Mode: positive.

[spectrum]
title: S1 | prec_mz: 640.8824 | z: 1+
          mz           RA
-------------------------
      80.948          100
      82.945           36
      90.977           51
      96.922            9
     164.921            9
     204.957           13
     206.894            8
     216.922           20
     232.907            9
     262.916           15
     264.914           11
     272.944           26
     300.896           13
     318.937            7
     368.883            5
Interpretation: Reads as inorganic or metal-containing ion. (p = 0.65). tR 0.6 min.

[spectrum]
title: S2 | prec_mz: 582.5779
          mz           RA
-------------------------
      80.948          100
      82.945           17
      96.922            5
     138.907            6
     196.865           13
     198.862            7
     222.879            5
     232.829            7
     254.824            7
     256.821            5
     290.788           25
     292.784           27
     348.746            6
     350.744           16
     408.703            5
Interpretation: Reads as inorganic or metal-containing ion. (p = 0.80). tR 0.6 min.

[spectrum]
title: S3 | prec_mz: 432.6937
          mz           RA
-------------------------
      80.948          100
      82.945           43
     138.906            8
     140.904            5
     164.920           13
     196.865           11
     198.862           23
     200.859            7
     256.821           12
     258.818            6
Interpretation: Reads as inorganic or metal-containing ion. (p = 0.80). tR 0.7 min.

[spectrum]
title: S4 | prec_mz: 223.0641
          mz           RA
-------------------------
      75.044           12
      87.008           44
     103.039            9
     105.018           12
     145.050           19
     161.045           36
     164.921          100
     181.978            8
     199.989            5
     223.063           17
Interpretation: Low-mass fragments fit 161.045 C6H9O5+, 145.050 C6H9O4+, 105.018 C3H5O4+, 103.039 C4H7O3+, 87.008 C3H3O3+, 75.044 C3H7O2+. No confident formula. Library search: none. tR 0.7 min.

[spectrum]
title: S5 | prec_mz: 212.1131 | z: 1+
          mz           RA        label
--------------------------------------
      85.029           59    C4H5O2+
      87.044            6    C4H7O2+
      97.028           11    C5H5O2+
      99.044           40    C5H7O2+
     100.024            6
     113.964            8
     127.039          100    C6H7O3+
     129.055           14    C6H9O3+
     141.055            6    C7H9O3+
     145.050           38    C6H9O4+
     159.065           21   C7H11O4+
     163.986            5
     177.076            7   C7H13O5+
     179.981           19
     193.996            9
     194.045           19
     194.081           26
     197.991           16
Interpretation: [M+NH4]+ of C7H14O6; probably Methyl beta-galactoside, COC1OC(CO)C(O)C(O)C1O or a near isomer. Class: Organooxygen compounds. (p = 0.72). tR 0.8 min.
Structure candidates for C7H14O6 [M+NH4]+, most likely first: Methyl beta-galactoside, COC1OC(CO)C(O)C(O)C1O: 17%; other: 83%

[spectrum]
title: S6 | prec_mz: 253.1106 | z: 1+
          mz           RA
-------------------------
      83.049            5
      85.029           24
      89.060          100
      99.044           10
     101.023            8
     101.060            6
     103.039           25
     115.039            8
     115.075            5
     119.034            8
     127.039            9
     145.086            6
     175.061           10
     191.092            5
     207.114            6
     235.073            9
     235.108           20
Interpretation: Low-mass fragments fit 115.075 C6H11O2+, 103.039 C4H7O3+, 101.060 C5H9O2+, 89.060 C4H9O2+, 83.049 C5H7O+. Formula candidates: C10H21O5S+, score 0.26. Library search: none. tR 0.9 min.

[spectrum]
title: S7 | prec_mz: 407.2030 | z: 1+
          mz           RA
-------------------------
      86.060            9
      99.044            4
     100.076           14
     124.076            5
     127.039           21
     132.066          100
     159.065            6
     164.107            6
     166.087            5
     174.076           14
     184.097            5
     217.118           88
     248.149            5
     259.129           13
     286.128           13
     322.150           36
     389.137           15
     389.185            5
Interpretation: Low-mass fragments fit 164.107 C10H14NO+, 132.066 C5H10NO3+, 127.039 C6H7O3+, 124.076 C7H10NO+, 100.076 C5H10NO+, 86.060 C4H8NO+. Formula candidates: C17H31N2O9+, score 0.40. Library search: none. tR 1.1 min.

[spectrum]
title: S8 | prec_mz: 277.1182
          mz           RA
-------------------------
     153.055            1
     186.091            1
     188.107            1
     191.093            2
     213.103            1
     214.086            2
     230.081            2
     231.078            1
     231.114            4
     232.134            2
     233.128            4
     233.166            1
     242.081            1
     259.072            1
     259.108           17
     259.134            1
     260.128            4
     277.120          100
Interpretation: Mass differences fit H2O to 259.108, CO2 to 233.128. Formula candidates: C14H17N2O4+, score 0.91. The first would be C14H16N2O4 as [M+H]+. Under C14H17N2O4+: fragment formulas: 259.108 C14H15N2O3+, 242.081 C14H12NO3+, 233.128 C13H17N2O2+, 230.081 C13H12NO3+, 214.086 C13H12NO2+, 213.103 C13H13N2O+, 188.107 C12H14NO+, 186.091 C12H12NO+, 153.055 C8H9O3+. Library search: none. tR 1.3 min.

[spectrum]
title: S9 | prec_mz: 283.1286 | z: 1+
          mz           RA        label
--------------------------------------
      98.060            2    C5H8NO+
     126.091            3   C7H12NO+
     128.071            2  C6H10NO2+
     178.086            2 C10H12NO2+
     193.098            4 C10H13N2O2+
     215.110            2
     220.096            2 C12H14NO3+
     221.130            2
     223.109            2
     237.087            5 C11H13N2O4+
     237.123            6 C12H17N2O3+
     239.103            2 C11H15N2O4+
     247.108           12 C13H15N2O3+
     265.082            9
     265.119           20 C13H17N2O4+
     265.157            2
     266.104            5
     283.130          100 C13H19N2O5+ (precursor)
Interpretation: Tentative composition C13H19N2O5+. (p = 0.67). tR 1.3 min.

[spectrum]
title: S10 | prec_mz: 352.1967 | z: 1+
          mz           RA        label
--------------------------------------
      85.029            9    C4H5O2+
      85.065           14     C5H9O+
      88.076           28   C4H10NO+
      99.044           13    C5H7O2+
     102.055           13   C4H8NO2+
     132.102           22  C6H14NO2+
     174.113           91  C8H16NO3+
     192.123          100  C8H18NO4+
     307.130           10
     334.091           13
     334.132           15
     335.125           18
     335.158            4
Interpretation: Ion C15H30NO8+, likely [M+H]+ of C15H29NO8; structure open. (p = 0.89). tR 1.8 min.
Structure candidates for C15H29NO8 [M+H]+, most likely first: COC1COC(OC2C(C)OC(O)C(O)C2N(C)C)C(OC)C1O: 9%; COC1C(O)C(C)OC(OC2C(C)OC(O)C(O)C2N(C)C)C1O (in silico): 6%; COC1C(OC2C(O)OC(C)C(O)C2N(C)C)OC(C)C(O)C1O (in silico): 3%; other: 82%

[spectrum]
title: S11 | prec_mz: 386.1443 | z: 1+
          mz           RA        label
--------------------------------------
      85.029           21    C4H5O2+
      97.028           21    C5H5O2+
     138.055           60
     155.032           29
     254.100           54
     259.097           23  C15H15O4+
     277.107           20  C15H17O5+
     287.091           41  C16H15O5+
     305.102           49  C16H17O6+
     315.087           29  C17H15O6+
     323.115           28
     333.098           57  C17H17O7+
     351.071           42
     351.109           85
     368.099           27
     368.137           27
     369.121           56
     386.143          100 C17H24NO9+ (precursor)
Interpretation: Composition C17H24NO9+; not identified further. (p = 0.95). tR 2.1 min.

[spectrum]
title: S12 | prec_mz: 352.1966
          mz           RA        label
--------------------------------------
      83.049           11     C5H7O+
      85.029           35    C4H5O2+
      88.076           11   C4H10NO+
      97.065           25     C6H9O+
     111.044            7    C6H7O2+
     112.076           10   C6H10NO+
     113.060            7    C6H9O2+
     113.071            6
     125.060           11    C7H9O2+
     125.071            8
     143.070           27   C7H11O3+
     155.081            6
     174.113          100  C8H16NO3+
     192.123           10  C8H18NO4+
     197.093            7
     334.133           21
     334.184           18
     335.124           10
Interpretation: Ion C15H30NO8+, likely [M+H]+ of C15H29NO8; structure open. (p = 0.89). tR 2.4 min.

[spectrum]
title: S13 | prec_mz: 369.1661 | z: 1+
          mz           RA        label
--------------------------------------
     159.081            6   C11H11O+
     231.101            6  C14H15O3+
     259.097            7  C15H15O4+
     287.095            6
     295.129           15 C14H19N2O5+
     305.107           14
     307.165           12 C16H23N2O4+
     319.129           10 C16H19N2O5+
     323.120           11
     333.103           12
     333.141           11
     334.131            6
     337.140           11 C16H21N2O6+
     351.117           25
     351.155           17 C17H23N2O6+
     352.098            8
     352.142            9
     369.167          100 C17H25N2O7+ (precursor)
Interpretation: Tentative composition C17H25N2O7+. A better scan would help confirm this. (p = 0.71). tR 2.8 min.

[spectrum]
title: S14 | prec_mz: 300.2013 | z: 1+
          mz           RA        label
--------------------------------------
      89.060          100    C4H9O2+
     133.086           61
     165.091            6  C10H13O2+
     177.113           22
     186.104           12
     208.096            9
     222.075            7
     236.091           13
     240.087            7
     240.160           23
     254.100            8
     264.087           10
     265.106           11
     282.098           24
     282.135           11
     282.172            7
     283.128            8
     283.175           51  C12H27O7+
Interpretation: Tentative composition C12H30NO7+. This ion alone may not settle the call. (p = 0.57). tR 2.9 min.

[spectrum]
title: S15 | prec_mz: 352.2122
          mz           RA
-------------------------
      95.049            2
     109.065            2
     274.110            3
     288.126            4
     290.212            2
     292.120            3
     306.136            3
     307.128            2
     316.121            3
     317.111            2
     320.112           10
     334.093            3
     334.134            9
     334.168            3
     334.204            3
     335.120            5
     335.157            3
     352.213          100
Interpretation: Low-mass fragments fit 109.065 C7H9O+, 95.049 C6H7O+. No confident formula. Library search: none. tR 3.2 min.

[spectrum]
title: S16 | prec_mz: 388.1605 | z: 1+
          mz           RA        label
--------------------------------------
      79.054           37      C6H7+
      95.049           11     C6H7O+
     112.076           12
     198.113           40 C10H16NO3+
     261.111           13  C15H17O4+
     281.149           12
     289.107           22  C16H17O5+
     307.081           13  C15H15O7+
     307.117           25  C16H19O6+
     317.102           13  C17H17O6+
     325.129           12  C16H21O7+
     327.155           38
     335.113           33  C17H19O7+
     352.170           15
     353.086           17
     353.123           37  C17H21O8+
     370.179          100
     371.135           14  C17H23O9+
Interpretation: Composition C17H26NO9+; not identified further. (p = 0.99). tR 3.3 min.

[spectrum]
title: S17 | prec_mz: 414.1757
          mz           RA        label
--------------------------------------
     259.096           22
     269.117           22  C17H17O3+
     273.112           26  C16H17O4+
     287.092           31  C16H15O5+
     287.128           34  C17H19O4+
     315.085           26  C17H15O6+
     315.122           43  C18H19O5+
     333.096           47  C17H17O7+
     333.134           54  C18H21O6+
     343.118           30  C19H19O6+
     351.108           45  C17H19O8+
     361.091           49
     361.129           77  C19H21O7+
     379.102          100
     379.140           83  C19H23O8+
     396.122           23
     397.113           41
     397.160           35
Interpretation: Ion C19H28NO9+, likely [M+NH4]+ of C19H24O9; structure open. (p = 0.96). tR 3.3 min.

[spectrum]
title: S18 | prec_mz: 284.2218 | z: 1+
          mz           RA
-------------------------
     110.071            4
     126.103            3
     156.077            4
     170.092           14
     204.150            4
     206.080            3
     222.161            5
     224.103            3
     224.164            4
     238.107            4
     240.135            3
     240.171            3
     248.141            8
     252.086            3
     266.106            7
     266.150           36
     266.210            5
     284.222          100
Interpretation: Composition C16H30NO3+; not identified further. A better scan would help confirm this. tR 3.6 min.

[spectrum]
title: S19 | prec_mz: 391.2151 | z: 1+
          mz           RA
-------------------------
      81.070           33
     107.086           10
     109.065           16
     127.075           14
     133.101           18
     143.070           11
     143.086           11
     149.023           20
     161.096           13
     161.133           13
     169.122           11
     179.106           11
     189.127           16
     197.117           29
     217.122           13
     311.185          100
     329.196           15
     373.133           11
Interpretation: Low-mass fragments fit 169.122 C10H17O2+, 161.133 C12H17+, 143.086 C11H11+, 143.070 C7H11O3+, 127.075 C7H11O2+, 109.065 C7H9O+, 107.086 C8H11+, 81.070 C6H9+. Formula candidates: C19H35O6S+, score 0.16. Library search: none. tR 3.6 min.

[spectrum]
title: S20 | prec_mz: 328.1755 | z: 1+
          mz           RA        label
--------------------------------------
      94.065            9     C6H8N+
     164.071            6  C9H10NO2+
     178.086           47 C10H12NO2+
     206.081            5
     224.092          100 C11H14NO4+
     296.149           49 C15H22NO5+
Interpretation: Tentative composition C16H26NO6+. (p = 0.60). tR 3.6 min.

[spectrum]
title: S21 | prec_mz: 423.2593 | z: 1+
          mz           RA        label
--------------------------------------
      81.034           32     C5H5O+
      81.070           74      C6H9+
      85.065          100     C5H9O+
      93.070           40      C7H9+
      95.086           73     C7H11+
     105.070           34      C8H9+
     107.086           83     C8H11+
     111.081           34    C7H11O+
     125.096           68    C8H13O+
     131.086           85    C10H11+
     143.107           62   C8H15O2+
     149.096           37   C10H13O+
     149.133           31    C11H17+
     159.081           44   C11H11O+
     191.107           84  C12H15O2+
     197.081           32  C10H13O4+
     209.117           38  C12H17O3+
     351.217           51  C20H31O5+
Interpretation: Tentative composition C20H39O9+. (p = 0.75). tR 3.7 min.

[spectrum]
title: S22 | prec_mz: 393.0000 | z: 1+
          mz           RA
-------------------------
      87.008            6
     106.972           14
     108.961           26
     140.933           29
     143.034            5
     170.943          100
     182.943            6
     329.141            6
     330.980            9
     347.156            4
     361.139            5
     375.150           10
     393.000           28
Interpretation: Low-mass fragments fit 143.034 C6H7O4+, 87.008 C3H3O3+. No confident formula. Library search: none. tR 4.0 min.

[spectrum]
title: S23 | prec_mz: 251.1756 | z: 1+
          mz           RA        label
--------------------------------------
     105.070            7      C8H9+
     135.081            7    C9H11O+
     145.101            7
     159.080            8   C11H11O+
     163.076            7  C10H11O2+
     177.091            9  C11H13O2+
     178.123           20  C11H16NO+
     191.069           11
     191.106            7  C12H15O2+
     205.085           10
     205.122            8  C13H17O2+
     205.171           10  C13H21N2+
     206.118           26 C12H16NO2+
     208.133            9 C12H18NO2+
     219.149            9 C13H19N2O+
     233.165           48 C14H21N2O+
     234.113           50
     251.176          100 C14H23N2O2+ (precursor)
Interpretation: Composition C14H23N2O2+; not identified further. (p = 0.99). tR 4.1 min.

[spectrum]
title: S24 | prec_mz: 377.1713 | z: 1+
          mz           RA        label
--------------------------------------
      95.049            9     C6H7O+
      97.065           13     C6H9O+
     109.065            8     C7H9O+
     121.065            9     C8H9O+
     143.085            8    C11H11+
     197.097            9   C14H13O+
     199.112            8   C14H15O+
     285.119            8
     313.110            9
     313.146           12
     314.127           15 C17H18N2O4+•
     317.149           49 C17H21N2O4+
     331.120            9
     341.140           11
     345.145           98 C18H21N2O5+
     359.114           11
     359.160           20 C19H23N2O5+
     377.171          100 C19H25N2O6+ (precursor)
Interpretation: Ion C19H25N2O6+, likely [M+H]+ of C19H24N2O6; structure open. A better scan would help confirm this. (p = 0.89). tR 4.1 min.

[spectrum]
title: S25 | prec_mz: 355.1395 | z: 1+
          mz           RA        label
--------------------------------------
     159.080           56   C11H11O+
     161.096           56   C11H13O+
     173.096           55   C12H13O+
     187.112           58   C13H15O+
     189.091           70  C12H13O2+
     203.107           68  C13H15O2+
     217.086           65  C13H13O3+
     217.122           58  C14H17O2+
     231.101           91  C14H15O3+
     245.117           63  C15H17O3+
     259.096           64  C15H15O4+
     273.112           71  C16H17O4+
     277.109           62
     291.124           93  C16H19O5+
     319.119           85  C17H19O6+
     337.130          100
     338.126           59
     355.140           74 C17H23O8+ (precursor)
Interpretation: Ion C17H23O8+, likely [M+H]+ of C17H22O8; structure open. (p = 0.91). tR 4.3 min.

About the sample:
Source given for the study: environmental samples
Acquired on: Q Exactive
Material: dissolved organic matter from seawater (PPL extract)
Extract: solid phase extraction (PPL), methanol
Method: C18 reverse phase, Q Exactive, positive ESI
Study: Lab ETNP 2017 and 2018
Tags: DOM, marine metabolomes
